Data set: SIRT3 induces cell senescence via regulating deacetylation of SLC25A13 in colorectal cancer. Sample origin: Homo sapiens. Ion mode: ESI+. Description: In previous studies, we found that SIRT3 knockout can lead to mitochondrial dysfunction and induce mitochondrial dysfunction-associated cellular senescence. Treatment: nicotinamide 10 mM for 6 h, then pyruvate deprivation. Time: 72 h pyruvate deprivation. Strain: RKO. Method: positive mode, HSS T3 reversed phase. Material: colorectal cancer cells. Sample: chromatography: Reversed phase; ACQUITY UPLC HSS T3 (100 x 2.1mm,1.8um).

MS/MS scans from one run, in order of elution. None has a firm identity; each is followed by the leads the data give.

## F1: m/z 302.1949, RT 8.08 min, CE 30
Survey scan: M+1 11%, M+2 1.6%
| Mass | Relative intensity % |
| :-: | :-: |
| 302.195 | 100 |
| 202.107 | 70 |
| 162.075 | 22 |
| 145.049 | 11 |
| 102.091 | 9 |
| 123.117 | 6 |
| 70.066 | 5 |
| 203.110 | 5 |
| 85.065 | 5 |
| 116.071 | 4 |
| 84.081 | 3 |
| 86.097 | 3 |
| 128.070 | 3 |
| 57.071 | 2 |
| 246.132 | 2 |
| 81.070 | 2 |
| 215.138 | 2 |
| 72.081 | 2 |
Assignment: [M+H]+ of C15H27NO5, probably CC1(C)CC(O)CC(C)(C)N1CCOC(=O)CCC(=O)O. (p = 0.72).
Chance of each structure for C15H27NO5 [M+H]+: 72% CC1(C)CC(O)CC(C)(C)N1CCOC(=O)CCC(=O)O | 28% something else

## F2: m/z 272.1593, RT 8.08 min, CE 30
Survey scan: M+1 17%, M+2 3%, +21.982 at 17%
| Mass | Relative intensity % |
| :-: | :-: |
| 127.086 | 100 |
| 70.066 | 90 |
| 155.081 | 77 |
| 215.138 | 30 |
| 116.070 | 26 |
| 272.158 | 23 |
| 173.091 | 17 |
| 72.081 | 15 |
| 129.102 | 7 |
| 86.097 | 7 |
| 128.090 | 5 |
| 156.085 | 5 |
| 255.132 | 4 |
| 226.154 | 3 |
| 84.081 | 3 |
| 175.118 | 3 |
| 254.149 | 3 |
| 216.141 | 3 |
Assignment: Tentatively Gly-Pro-Val, CC(C)C(NC(=O)C1CCCN1C(=O)CN)C(=O)O or a related isomer (C12H21N3O4, [M+H]+). Likely class: Polypeptides. (p = 0.68).
Chance of each structure for C12H21N3O4 [M+H]+: 68% Gly-Pro-Val, CC(C)C(NC(=O)C1CCCN1C(=O)CN)C(=O)O | 32% something else

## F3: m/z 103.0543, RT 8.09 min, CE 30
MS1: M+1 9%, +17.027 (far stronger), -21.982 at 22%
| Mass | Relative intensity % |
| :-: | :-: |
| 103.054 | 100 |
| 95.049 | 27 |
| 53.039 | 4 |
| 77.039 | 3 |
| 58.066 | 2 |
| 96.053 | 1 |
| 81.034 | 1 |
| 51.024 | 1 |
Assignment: Ion formula C8H7+; adduct and structure open.

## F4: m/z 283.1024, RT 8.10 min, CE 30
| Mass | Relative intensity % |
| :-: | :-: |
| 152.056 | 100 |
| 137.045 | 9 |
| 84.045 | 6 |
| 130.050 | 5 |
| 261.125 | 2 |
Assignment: By mass alone: 137.045 C5H5N4O+, 130.050 C5H8NO3+, 84.045 C4H6NO+.

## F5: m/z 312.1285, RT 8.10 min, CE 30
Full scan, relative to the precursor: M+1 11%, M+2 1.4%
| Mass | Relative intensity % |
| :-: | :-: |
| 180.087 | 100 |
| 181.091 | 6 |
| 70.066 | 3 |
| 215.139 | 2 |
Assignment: Precursor loses C5H8O4 to 180.087. Ion C12H18N5O5+, likely [M+H]+ of C12H17N5O5; structure open. Likely class: Purine nucleosides. (p = 0.83).
Chance of each structure for C12H17N5O5 [M+H]+: 23% N2,N2-Dimethylguanosine, CN(C)c1nc2c(ncn2C2OC(CO)C(O)C2O)c(=O)[nH]1 | 4% CCNc1nc2c(=O)[nH]cnc2n1C1OC(CO)C(O)C1O | 73% something else

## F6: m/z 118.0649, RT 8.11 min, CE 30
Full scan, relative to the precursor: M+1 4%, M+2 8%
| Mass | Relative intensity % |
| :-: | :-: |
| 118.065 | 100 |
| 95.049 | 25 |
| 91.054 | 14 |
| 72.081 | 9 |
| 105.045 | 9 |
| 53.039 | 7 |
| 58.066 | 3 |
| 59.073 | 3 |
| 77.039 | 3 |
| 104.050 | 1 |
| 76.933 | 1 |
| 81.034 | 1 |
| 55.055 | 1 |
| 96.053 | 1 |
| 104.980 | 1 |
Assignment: Precursor loses HCN to 91.054. Ion formula C8H8N+; adduct and structure open.

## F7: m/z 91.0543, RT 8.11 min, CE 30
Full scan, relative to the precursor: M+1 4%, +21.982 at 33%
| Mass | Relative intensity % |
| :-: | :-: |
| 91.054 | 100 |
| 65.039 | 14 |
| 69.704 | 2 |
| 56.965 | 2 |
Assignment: Best ion formula, uncertain: C7H7+. (p = 0.77)

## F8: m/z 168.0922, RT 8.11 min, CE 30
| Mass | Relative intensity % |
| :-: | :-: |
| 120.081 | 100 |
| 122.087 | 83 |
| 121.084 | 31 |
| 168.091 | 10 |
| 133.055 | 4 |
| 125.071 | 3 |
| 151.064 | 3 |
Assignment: Precursor loses CH2O2 to 122.087. Ion formula C9H12NO2+; adduct and structure open. The selected precursor is its M+2 isotope peak.

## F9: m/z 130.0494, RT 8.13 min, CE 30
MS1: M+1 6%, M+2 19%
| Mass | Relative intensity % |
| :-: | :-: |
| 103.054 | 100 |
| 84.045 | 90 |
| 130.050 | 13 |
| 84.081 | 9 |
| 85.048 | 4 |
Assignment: Precursor loses CH2O2 to 84.045. Tentatively Pyroglutamic acid, O=C1CCC(C(=O)O)N1 (C5H7NO3, [M+H]+).

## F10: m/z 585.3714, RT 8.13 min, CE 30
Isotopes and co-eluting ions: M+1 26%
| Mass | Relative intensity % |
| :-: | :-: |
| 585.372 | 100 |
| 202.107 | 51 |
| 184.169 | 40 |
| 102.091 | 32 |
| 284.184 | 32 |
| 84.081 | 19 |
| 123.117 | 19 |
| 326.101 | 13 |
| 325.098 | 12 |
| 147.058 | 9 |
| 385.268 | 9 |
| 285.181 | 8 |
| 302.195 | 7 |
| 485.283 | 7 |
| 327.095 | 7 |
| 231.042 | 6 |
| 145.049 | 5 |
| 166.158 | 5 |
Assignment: By mass alone: 123.117 C9H15+, 102.091 C5H12NO+, 84.081 C5H10N+.

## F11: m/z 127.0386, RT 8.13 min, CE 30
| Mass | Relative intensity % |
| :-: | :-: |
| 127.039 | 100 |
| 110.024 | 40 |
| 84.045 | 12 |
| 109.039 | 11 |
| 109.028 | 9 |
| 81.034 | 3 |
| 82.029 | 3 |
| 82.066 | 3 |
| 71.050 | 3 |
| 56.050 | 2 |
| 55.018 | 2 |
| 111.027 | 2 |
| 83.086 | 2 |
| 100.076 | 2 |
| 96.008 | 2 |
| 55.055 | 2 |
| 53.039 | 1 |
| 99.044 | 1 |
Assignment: Ion formula C6H7O3+; adduct and structure open. The spectrum may be mixed.

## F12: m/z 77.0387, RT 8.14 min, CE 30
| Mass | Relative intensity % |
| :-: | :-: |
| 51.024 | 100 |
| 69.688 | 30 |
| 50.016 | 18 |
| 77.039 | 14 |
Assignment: Best ion formula, uncertain: C6H5+. (p = 0.89)

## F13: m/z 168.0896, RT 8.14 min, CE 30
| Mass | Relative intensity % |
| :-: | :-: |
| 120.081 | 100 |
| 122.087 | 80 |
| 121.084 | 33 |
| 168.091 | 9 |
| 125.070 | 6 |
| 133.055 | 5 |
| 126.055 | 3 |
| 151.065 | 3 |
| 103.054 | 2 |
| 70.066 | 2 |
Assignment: By mass alone: 125.070 C6H9N2O+, 120.081 C8H10N+. The spectrum may be mixed.

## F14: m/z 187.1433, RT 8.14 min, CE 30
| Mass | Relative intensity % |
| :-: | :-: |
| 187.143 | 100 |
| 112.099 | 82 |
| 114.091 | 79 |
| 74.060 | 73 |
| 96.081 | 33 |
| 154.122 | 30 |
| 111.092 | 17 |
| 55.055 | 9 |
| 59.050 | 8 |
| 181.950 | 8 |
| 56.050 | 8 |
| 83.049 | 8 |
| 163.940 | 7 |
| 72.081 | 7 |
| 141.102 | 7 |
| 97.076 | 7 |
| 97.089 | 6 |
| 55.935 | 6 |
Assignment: Precursor loses C3H9NO2 to 96.081. Fragments: 114.091 C6H12NO+, 111.092 C6H11N2+, 96.081 C6H10N+, 74.060 C3H8NO+, 59.050 C3H7O+, 55.055 C4H7+. Ion C9H19N2O2+, likely [M+H]+ of C9H18N2O2; structure open. (p = 0.88).
Chance of each structure for C9H18N2O2 [M+H]+: 25% CC1(C)CC(=NO)CC(C)(C)N1O | 11% 5-ethyl-3-hydroxy-2,2,4,4-tetramethyl-1-oxidoimidazol-1-ium, CCC1=[N+]([O-])C(C)(C)N(O)C1(C)C | 7% 3-hydroxy-2,2,4,4,6-pentamethyl-1-oxido-5H-pyrimidin-1-ium, CC1=[N+]([O-])C(C)(C)N(O)C(C)(C)C1 | 5% CC1=[N+]([O-])C(C)C(C)N(O)C1(C)C | 52% something else

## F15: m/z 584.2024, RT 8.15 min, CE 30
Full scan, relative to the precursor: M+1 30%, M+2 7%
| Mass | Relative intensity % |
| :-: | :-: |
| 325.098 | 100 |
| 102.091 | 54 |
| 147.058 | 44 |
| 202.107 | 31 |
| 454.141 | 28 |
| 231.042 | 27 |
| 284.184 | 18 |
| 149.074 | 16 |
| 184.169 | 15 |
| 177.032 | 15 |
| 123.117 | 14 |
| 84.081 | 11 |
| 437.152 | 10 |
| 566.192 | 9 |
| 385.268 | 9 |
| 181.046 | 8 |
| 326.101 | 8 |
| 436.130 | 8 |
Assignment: By mass alone: 123.117 C9H15+, 102.091 C5H12NO+, 84.081 C5H10N+. Formula candidates: C29H34N3O8S+ (93% of fragment height).

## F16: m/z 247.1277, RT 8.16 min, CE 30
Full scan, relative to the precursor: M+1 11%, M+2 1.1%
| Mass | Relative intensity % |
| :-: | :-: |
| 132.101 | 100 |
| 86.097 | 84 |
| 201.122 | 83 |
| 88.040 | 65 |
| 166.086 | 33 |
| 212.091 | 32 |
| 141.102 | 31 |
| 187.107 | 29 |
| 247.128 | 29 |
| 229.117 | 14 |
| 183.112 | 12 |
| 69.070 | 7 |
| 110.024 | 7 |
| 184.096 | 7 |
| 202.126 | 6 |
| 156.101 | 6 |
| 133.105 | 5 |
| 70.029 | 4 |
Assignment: Precursor loses H2O to 229.117, H2O + NH3 to 212.091, CH2O2 to 201.122, C2H4O2 to 187.107. Peaks explained: 212.091 C10H14NO4+, 201.122 C9H17N2O3+, 166.086 C9H12NO2+, 132.101 C6H14NO2+, 88.040 C3H6NO2+, 86.097 C5H12N+. Ion C10H19N2O5+, likely [M+H]+ of C10H18N2O5; structure open. Likely class: Carboxylic acids and derivatives. (p = 0.97).
Chance of each structure for C10H18N2O5 [M+H]+: 23% Asp-Ile, CCC(C)C(NC(=O)C(N)CC(=O)O)C(=O)O | 15% aspartylleucine, CC(C)CC(NC(=O)C(N)CC(=O)O)C(=O)O | 62% something else

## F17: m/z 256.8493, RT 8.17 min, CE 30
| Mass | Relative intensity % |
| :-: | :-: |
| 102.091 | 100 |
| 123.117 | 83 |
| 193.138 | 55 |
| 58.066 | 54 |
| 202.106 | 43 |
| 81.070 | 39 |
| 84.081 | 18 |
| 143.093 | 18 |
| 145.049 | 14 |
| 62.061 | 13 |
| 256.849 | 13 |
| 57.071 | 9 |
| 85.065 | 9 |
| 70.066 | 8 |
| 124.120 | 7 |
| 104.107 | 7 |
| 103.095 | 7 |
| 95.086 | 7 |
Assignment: Reads as multiply charged ion. This ion alone may not settle the call. (p = 0.90)

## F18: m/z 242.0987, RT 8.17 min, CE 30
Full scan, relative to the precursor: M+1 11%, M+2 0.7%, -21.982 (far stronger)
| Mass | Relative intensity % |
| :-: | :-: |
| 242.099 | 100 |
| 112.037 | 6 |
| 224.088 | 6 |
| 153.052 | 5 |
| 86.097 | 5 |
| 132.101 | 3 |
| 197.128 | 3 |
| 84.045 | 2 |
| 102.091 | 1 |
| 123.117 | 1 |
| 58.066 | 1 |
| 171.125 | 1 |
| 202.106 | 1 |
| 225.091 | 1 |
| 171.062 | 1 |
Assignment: Precursor loses H2O to 224.088. [M+Na]+ of C9H17NO5, probably pantothenic acid, CC(C)(CO)C(O)C(=O)NCCC(=O)O. (p = 0.77).
Chance of each structure for C9H17NO5 [M+Na]+: 77% pantothenic acid, CC(C)(CO)C(O)C(=O)NCCC(=O)O | 23% something else

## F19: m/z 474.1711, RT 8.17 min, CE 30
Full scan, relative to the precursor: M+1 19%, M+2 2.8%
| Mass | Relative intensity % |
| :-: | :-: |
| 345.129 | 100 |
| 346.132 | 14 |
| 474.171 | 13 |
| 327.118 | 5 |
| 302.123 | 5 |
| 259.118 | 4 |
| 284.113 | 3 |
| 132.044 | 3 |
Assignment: Assigned ions: 345.129 C15H17N6O4+, 327.118 C14H19N2O7+. [M+H]+ of C20H23N7O7, probably Folinic acid, Nc1nc(=O)c2c([nH]1)NCC(CNc1ccc(C(=O)NC(CCC(=O)O)C(=O)O)cc1)N2C=O. Likely class: Carboxylic acids and derivatives. (p = 0.73).
Chance of each structure for C20H23N7O7 [M+H]+: 73% Folinic acid, Nc1nc(=O)c2c([nH]1)NCC(CNc1ccc(C(=O)NC(CCC(=O)O)C(=O)O)cc1)N2C=O | 5% CN1C(=O)c2nc(N)nc(=O)n2CC1CNc1ccc(C(=O)NC(CCC(=O)O)C(=O)O)cc1 | 3% 10-Formyltetrahydrofolate, Nc1nc2c(c(=O)[nH]1)NC(CN(C=O)c1ccc(C(=O)NC(CCC(=O)O)C(=O)O)cc1)CN2 | 19% something else

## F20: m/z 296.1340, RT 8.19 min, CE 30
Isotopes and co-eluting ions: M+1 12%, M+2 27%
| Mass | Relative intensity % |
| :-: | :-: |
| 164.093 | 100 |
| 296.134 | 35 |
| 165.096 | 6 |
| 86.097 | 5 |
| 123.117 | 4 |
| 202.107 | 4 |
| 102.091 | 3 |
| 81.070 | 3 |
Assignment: Precursor loses C5H8O4 to 164.093. Tentatively N6,N6-Dimethyladenosine, CN(C)c1ncnc2c1ncn2C1OC(CO)C(O)C1O or a related isomer (C12H17N5O4, [M+H]+). Likely class: Purine nucleosides. (p = 0.64).
Chance of each structure for C12H17N5O4 [M+H]+: 30% n6-ethyladenosine, CCNc1ncnc2c1ncn2C1OC(CO)C(O)C1O | 7% N6,N6-Dimethyladenosine, CN(C)c1ncnc2c1ncn2C1OC(CO)C(O)C1O | 63% something else

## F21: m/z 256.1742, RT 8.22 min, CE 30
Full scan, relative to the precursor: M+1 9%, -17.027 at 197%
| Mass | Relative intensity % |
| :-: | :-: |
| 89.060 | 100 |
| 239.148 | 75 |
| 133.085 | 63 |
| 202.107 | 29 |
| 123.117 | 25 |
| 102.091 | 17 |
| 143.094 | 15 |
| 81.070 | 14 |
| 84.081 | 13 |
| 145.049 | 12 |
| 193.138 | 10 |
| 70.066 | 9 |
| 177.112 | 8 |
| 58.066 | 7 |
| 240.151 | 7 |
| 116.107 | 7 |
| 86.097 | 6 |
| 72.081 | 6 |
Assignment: Precursor loses NH3 to 239.148. [M+NH4]+ of C10H22O6, probably pentaethylene glycol, OCCOCCOCCOCCOCCO. (p = 0.82).
Chance of each structure for C10H22O6 [M+NH4]+: 82% pentaethylene glycol, OCCOCCOCCOCCOCCO | 18% something else

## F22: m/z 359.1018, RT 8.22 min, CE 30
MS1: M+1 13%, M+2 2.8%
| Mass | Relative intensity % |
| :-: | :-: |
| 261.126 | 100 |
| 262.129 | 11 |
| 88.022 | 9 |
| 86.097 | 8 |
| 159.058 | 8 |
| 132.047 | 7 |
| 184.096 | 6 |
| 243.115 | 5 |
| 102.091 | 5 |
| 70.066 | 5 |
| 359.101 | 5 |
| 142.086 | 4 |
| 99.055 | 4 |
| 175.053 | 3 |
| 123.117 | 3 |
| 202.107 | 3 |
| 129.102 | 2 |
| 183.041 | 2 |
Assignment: Precursor loses H3PO4 to 261.126. [M+H]+ of C11H23N2O7PS, probably Phosphopantetheine, CC(C)(COP(=O)(O)O)C(O)C(=O)NCCC(=O)NCCS. (p = 0.78).
Chance of each structure for C11H23N2O7PS [M+H]+: 78% Phosphopantetheine, CC(C)(COP(=O)(O)O)C(O)C(=O)NCCC(=O)NCCS | 22% something else

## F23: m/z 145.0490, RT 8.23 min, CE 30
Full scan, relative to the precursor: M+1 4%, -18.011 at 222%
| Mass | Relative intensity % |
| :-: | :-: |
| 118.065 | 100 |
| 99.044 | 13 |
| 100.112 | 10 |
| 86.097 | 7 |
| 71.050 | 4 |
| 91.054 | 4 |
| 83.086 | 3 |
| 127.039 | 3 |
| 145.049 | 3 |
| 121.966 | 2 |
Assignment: Precursor loses CH2O2 to 99.044. Ion formula C6H9O4+; adduct and structure open. Some main peaks are unassigned, so the spectrum may be mixed.

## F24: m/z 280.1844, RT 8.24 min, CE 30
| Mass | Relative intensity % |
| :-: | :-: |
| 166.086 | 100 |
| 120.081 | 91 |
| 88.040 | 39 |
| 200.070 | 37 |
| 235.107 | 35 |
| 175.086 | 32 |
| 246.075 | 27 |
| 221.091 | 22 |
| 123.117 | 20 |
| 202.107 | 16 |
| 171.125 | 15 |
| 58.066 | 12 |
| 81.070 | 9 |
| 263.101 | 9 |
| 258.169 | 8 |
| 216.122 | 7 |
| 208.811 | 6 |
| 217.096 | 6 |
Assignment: By mass alone: 123.117 C9H15+, 120.081 C8H10N+, 81.070 C6H9+.

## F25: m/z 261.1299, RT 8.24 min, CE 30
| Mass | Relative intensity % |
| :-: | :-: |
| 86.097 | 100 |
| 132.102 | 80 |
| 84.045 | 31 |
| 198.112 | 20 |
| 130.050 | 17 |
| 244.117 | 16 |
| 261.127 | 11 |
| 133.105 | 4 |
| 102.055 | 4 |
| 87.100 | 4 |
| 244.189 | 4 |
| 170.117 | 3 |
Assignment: By mass alone: 132.102 C6H14NO2+. The spectrum may be mixed.
